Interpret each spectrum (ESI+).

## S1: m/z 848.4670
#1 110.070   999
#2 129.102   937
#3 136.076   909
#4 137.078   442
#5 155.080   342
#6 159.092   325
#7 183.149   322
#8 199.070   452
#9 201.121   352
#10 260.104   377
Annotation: Not annotated. Elutes at 5.5 min.

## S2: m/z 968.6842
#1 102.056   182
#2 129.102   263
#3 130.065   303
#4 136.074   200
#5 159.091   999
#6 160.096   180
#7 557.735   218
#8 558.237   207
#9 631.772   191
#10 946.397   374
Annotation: By mass alone: 130.065 C9H8N+, 102.056 C4H8NO2+. Elutes at 5.5 min.

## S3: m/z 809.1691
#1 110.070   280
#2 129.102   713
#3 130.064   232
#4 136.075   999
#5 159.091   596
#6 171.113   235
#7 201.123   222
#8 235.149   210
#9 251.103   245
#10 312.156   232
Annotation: No annotation. Elutes at 5.5 min.

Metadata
Organism: Homo sapiens
MS platform: maXis
Study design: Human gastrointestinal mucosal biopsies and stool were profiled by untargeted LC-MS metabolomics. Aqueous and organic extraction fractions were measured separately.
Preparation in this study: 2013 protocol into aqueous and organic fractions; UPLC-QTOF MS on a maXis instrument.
Method: aqueous extract, maXis
Material: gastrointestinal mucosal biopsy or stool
Study: Human dataset
Accession: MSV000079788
